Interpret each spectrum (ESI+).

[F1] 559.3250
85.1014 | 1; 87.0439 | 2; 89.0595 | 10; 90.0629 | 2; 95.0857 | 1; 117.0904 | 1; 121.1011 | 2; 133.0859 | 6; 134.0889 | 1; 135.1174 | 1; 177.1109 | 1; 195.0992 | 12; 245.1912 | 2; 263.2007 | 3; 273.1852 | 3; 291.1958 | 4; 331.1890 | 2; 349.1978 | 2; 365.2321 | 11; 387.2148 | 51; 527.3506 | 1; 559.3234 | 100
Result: Tentative composition C30H48NaO8+. Retention 10.7 min.
Peak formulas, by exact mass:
- 195.0992 C9H16NaO3+
- 263.2007 C17H27O2+
- 273.1852 C18H25O2+
- 291.1958 C18H27O3+
- 349.1978 C18H30NaO5+
- 365.2321 C21H33O5+
- 387.2148 C21H32NaO5+
- 559.3234 C30H48NaO8+ (precursor)

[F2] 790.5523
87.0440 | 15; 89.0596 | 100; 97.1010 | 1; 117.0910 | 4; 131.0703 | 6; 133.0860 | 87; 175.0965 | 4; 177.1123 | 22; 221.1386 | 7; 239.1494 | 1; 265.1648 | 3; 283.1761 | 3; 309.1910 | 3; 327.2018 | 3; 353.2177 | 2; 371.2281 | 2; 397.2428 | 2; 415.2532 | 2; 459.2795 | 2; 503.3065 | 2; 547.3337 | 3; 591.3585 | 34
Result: Fragments with one fitting formula: 133.0860 C6H13O3+, 131.0703 C6H11O3+, 89.0596 C4H9O2+, 87.0440 C4H7O2+. Often a marker: 133.0860 (polyethylene glycol unit), 89.0596 (polyethylene glycol unit); isomers are possible. No confident formula. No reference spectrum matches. Retention 11.8 min.

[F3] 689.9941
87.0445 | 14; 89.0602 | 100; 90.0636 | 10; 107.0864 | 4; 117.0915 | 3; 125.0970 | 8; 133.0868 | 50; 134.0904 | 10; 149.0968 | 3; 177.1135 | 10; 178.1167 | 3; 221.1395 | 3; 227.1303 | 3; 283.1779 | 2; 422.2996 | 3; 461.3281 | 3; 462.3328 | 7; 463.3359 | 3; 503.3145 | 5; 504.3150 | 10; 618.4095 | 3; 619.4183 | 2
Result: Fragments with one fitting formula: 89.0602 C4H9O2+, 87.0445 C4H7O2+. Often a marker: 89.0602 (polyethylene glycol unit); isomers are possible. No confident formula. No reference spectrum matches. Retention 11.9 min.

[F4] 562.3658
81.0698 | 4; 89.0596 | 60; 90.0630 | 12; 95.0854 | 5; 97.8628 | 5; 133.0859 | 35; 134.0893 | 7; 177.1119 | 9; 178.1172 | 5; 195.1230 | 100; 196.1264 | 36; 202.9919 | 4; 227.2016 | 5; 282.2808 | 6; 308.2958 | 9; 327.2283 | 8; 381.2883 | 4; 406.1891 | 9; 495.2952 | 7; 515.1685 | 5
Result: Fragments with one fitting formula: 133.0859 C6H13O3+, 95.0854 C7H11+, 89.0596 C4H9O2+. Often a marker: 133.0859 (polyethylene glycol unit), 89.0596 (polyethylene glycol unit); isomers are possible. No confident formula. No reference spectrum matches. Retention 11.7 min.

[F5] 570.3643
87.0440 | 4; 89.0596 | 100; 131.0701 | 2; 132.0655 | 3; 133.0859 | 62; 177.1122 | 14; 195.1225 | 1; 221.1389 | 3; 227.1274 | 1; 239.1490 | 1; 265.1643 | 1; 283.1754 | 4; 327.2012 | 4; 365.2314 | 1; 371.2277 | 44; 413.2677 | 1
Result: Tentative formulas, best first: C30H52NO9+ (98% of fragment height). If C30H52NO9+: fragment formulas: 371.2277 C16H35O9+, 283.1754 C12H27O7+, 177.1122 C8H17O4+, 133.0859 C6H13O3+, 89.0596 C4H9O2+, 87.0440 C4H7O2+. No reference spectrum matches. Retention 10.3 min.

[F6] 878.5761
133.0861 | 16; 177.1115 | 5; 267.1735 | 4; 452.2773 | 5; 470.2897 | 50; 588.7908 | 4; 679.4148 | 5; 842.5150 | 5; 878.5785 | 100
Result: Ion C50H81NNaO10+, likely [M+Na]+ of C50H81NO10; structure open. Class: Steroids and steroid derivatives. Another ion of the same compound would help confirm this. Retention 10.3 min.
Peak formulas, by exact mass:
- 267.1735 C19H23O+
- 452.2773 C26H39NNaO4+
- 878.5785 C50H81NNaO10+ (precursor)

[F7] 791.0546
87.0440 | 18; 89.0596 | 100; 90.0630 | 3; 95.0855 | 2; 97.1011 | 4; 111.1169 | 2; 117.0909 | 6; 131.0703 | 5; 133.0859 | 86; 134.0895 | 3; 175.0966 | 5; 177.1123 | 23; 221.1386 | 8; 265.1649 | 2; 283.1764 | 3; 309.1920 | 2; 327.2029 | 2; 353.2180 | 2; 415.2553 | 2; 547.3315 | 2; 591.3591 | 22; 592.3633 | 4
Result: Fragments with one fitting formula: 133.0859 C6H13O3+, 131.0703 C6H11O3+, 117.0909 C6H13O2+, 89.0596 C4H9O2+, 87.0440 C4H7O2+. Often a marker: 133.0859 (polyethylene glycol unit), 89.0596 (polyethylene glycol unit); isomers are possible. No confident formula. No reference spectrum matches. Retention 11.8 min.

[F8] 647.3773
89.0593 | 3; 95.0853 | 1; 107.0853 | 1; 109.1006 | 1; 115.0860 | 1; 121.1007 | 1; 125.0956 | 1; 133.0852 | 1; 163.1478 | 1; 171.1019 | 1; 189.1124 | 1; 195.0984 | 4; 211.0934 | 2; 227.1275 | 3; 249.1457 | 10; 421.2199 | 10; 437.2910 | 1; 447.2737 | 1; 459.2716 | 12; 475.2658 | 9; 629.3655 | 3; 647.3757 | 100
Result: Tentative composition C34H56NaO10+. Retention 10.4 min.
Peak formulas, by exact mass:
- 95.0853 C7H11+
- 107.0853 C8H11+
- 109.1006 C8H13+
- 121.1007 C9H13+
- 125.0956 C8H13O+
- 163.1478 C12H19+
- 171.1019 C9H15O3+
- 189.1124 C9H17O4+
- 195.0984 C9H16NaO3+
- 211.0934 C9H16NaO4+
- 227.1275 C12H19O4+
- 249.1457 C13H22NaO3+
- 421.2199 C21H34NaO7+
- 437.2910 C25H41O6+
- 459.2716 C25H40NaO6+
- 475.2658 C25H40NaO7+
- 629.3655 C34H54NaO9+
- 647.3757 C34H56NaO10+ (precursor)

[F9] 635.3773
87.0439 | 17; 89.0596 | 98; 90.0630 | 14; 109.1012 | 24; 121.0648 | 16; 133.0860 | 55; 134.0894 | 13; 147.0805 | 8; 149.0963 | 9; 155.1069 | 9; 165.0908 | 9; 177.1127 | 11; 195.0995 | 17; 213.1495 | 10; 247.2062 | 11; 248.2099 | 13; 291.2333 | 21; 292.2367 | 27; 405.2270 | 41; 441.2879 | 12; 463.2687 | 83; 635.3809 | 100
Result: Fragments with one fitting formula: 155.1069 C9H15O2+, 149.0963 C10H13O+, 133.0860 C6H13O3+, 121.0648 C8H9O+, 109.1012 C8H13+, 89.0596 C4H9O2+, 87.0439 C4H7O2+. Often a marker: 133.0860 (polyethylene glycol unit), 89.0596 (polyethylene glycol unit); isomers are possible. No confident formula. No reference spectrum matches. Retention 10.6 min.

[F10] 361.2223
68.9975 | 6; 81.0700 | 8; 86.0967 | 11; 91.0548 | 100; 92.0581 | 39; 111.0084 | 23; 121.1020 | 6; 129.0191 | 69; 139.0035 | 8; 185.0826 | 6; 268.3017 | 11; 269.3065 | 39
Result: Fragments with one fitting formula: 111.0084 C5H3O3+, 91.0548 C7H7+, 86.0967 C5H12N+, 81.0700 C6H9+. Often a marker: 91.0548 (benzyl or tropylium); isomers are possible. No confident formula. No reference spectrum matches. Retention 10.3 min.

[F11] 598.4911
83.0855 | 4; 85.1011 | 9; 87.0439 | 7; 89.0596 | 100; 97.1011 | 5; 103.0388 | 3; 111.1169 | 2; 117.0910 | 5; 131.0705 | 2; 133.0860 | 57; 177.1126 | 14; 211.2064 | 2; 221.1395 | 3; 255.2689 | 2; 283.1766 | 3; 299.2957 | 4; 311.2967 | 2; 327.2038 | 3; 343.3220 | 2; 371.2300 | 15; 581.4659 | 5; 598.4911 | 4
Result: Tentatively CCCCCCCCCCCCCCCOCCOCCOCCOCCOCCOCCOCCOCCO or a related isomer (C31H64O9, [M+NH4]+). Class: Organooxygen compounds. Retention 11.8 min.
Possible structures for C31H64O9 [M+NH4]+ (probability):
- CCCCCCCCCCCCCCCOCCOCCOCCOCCOCCOCCOCCOCCO: 0.68
- something else: 0.32
Peak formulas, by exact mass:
- 85.1011 C6H13+
- 87.0439 C4H7O2+
- 97.1011 C7H13+
- 117.0910 C6H13O2+
- 299.2957 C19H39O2+
- 598.4911 C31H68NO9+ (precursor)

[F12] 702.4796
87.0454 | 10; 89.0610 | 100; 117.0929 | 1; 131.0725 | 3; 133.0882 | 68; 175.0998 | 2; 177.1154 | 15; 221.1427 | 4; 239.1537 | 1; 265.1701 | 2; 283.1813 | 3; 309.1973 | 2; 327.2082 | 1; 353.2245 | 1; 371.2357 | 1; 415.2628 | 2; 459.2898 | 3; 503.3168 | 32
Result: Tentative composition C37H68NO11+. Retention 11.0 min.

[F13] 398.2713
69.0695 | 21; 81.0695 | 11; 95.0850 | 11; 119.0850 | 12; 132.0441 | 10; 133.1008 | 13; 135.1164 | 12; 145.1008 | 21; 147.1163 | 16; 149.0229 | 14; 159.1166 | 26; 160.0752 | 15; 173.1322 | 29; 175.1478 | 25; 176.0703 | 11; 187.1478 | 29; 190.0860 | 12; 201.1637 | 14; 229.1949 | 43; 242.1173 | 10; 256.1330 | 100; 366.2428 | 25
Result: Fragments with one fitting formula: 173.1322 C13H17+, 159.1166 C12H15+, 147.1163 C11H15+, 145.1008 C11H13+, 135.1164 C10H15+, 133.1008 C10H13+, 119.0850 C9H11+, 95.0850 C7H11+, 81.0695 C6H9+, 69.0695 C5H9+. No confident formula. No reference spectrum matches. Retention 10.9 min.

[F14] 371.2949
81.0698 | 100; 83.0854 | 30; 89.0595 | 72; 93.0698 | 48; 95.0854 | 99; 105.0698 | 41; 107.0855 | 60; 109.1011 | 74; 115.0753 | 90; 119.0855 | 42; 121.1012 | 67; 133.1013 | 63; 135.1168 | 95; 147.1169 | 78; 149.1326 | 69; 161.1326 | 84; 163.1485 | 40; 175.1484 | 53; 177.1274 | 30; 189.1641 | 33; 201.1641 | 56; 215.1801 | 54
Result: Fragments with one fitting formula: 163.1485 C12H19+, 161.1326 C12H17+, 149.1326 C11H17+, 147.1169 C11H15+, 135.1168 C10H15+, 133.1013 C10H13+, 121.1012 C9H13+, 119.0855 C9H11+, 115.0753 C6H11O2+, 109.1011 C8H13+, 107.0855 C8H11+, 105.0698 C8H9+, 95.0854 C7H11+, 93.0698 C7H9+, 89.0595 C4H9O2+, 83.0854 C6H11+, 81.0698 C6H9+. Often a marker: 89.0595 (polyethylene glycol unit); isomers are possible. No confident formula. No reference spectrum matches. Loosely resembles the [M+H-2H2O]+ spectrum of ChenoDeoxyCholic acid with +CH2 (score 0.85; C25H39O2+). Retention 10.5 min.

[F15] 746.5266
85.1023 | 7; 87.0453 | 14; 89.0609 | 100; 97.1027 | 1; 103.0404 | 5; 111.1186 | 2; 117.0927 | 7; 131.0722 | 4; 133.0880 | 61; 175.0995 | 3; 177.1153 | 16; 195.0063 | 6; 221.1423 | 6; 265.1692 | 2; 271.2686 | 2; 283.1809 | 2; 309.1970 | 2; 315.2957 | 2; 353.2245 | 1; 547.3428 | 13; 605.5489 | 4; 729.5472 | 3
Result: Tentative composition C36H76NO14+. The call may need more than this one scan. Retention 10.8 min.

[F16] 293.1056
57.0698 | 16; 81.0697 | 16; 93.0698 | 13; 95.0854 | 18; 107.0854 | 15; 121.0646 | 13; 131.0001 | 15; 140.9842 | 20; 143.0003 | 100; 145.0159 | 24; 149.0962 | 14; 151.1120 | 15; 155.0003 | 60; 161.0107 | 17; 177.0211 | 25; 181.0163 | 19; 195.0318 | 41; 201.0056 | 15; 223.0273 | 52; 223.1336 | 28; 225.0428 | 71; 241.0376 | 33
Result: Precursor loses C5H8 to 225.0428. Fragments with one fitting formula: 151.1120 C10H15O+, 149.0962 C10H13O+, 121.0646 C8H9O+, 107.0854 C8H11+, 95.0854 C7H11+, 93.0698 C7H9+, 81.0697 C6H9+, 57.0698 C4H9+. No confident formula. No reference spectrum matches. Retention 10.3 min.

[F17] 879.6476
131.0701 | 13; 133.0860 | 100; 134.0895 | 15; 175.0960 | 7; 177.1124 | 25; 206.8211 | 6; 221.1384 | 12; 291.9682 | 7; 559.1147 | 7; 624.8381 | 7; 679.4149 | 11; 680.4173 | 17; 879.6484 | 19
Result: Fragments with one fitting formula: 133.0860 C6H13O3+, 131.0701 C6H11O3+. Often a marker: 133.0860 (polyethylene glycol unit); isomers are possible. No confident formula. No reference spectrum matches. Retention 11.8 min.

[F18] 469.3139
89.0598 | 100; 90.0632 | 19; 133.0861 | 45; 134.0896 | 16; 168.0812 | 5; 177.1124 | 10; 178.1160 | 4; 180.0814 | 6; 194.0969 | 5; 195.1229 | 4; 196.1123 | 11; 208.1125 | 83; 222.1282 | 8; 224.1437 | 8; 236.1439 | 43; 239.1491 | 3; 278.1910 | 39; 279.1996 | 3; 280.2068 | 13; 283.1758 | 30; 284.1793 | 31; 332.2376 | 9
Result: Fragments with one fitting formula: 133.0861 C6H13O3+, 89.0598 C4H9O2+. Often a marker: 133.0861 (polyethylene glycol unit), 89.0598 (polyethylene glycol unit); isomers are possible. No confident formula. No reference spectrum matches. Retention 11.1 min.

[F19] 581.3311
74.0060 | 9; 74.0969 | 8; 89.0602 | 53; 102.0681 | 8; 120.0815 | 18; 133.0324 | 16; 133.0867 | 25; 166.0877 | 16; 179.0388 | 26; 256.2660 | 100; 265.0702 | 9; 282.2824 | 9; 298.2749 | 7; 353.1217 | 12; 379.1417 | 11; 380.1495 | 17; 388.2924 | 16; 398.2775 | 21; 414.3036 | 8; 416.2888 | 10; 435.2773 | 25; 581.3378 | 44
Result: Fragments with one fitting formula: 89.0602 C4H9O2+, 74.0969 C4H12N+. Often a marker: 89.0602 (polyethylene glycol unit); isomers are possible. No confident formula. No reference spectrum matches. Retention 10.9 min.

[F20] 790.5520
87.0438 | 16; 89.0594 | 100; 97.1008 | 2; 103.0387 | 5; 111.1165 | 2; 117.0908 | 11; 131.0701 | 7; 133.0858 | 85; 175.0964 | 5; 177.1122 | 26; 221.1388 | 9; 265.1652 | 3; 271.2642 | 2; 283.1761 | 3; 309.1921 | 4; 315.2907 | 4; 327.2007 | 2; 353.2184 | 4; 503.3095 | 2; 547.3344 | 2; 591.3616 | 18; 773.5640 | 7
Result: Fragments with one fitting formula: 133.0858 C6H13O3+, 131.0701 C6H11O3+, 117.0908 C6H13O2+, 103.0387 C4H7O3+, 89.0594 C4H9O2+, 87.0438 C4H7O2+. Often a marker: 133.0858 (polyethylene glycol unit), 89.0594 (polyethylene glycol unit); isomers are possible. No confident formula. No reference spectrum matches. Retention 10.8 min.

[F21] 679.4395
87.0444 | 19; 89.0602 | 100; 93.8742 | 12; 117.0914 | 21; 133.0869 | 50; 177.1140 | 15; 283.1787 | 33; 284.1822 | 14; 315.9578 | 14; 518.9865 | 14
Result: Tentative composition C33H68KO11+. Another ion of the same compound would help confirm this. Retention 11.7 min.
Peak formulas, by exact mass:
- 87.0444 C4H7O2+
- 89.0602 C4H9O2+
- 117.0914 C6H13O2+
- 133.0869 C6H13O3+

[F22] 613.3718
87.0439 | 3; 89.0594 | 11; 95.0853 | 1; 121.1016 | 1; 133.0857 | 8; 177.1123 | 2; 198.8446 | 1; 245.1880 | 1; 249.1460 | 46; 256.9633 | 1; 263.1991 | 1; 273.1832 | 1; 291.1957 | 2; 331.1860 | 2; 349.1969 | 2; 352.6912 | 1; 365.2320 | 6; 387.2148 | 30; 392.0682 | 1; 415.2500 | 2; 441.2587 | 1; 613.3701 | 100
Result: Tentative composition C34H54NaO8+. Retention 11.2 min.
Peak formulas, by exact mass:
- 87.0439 C4H7O2+
- 249.1460 C13H22NaO3+
- 291.1957 C18H27O3+
- 365.2320 C21H33O5+
- 387.2148 C21H32NaO5+
- 613.3701 C34H54NaO8+ (precursor)

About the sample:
Species: Burkholderia
Mass spectrometer: Orbitrap ID-X
Preparation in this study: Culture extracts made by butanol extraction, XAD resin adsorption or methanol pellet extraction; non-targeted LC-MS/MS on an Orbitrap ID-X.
Sample: medium: 2S4G; extract: butanol; method: Orbitrap ID-X LC-MS/MS
Study: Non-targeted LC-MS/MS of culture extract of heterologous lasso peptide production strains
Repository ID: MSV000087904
